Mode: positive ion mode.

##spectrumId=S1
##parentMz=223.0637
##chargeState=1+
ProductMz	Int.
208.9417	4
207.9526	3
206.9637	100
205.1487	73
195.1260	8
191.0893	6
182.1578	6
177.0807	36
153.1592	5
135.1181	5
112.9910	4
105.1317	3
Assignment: Likely siloxane background ion. A better scan would help confirm this. tR 7.6 min.

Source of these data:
Source: Homo sapiens
Instrument: LTQ Orbitrap Velos
Preparation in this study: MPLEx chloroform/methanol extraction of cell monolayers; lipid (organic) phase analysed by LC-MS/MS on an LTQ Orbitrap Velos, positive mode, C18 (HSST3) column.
Sample: extract: MPLEx chloroform/methanol, organic phase (lipids); treatment: pandemic H1N1 influenza virus (Cal04); material: cultured lung cells, lipid extract; method: lipidomics LC-MS/MS, positive mode, C18 column, LTQ Orbitrap Velos; strain: Calu-3; time: 24 h
Dataset: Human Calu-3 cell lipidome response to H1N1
Tags: omics, lipidomics, H7N9
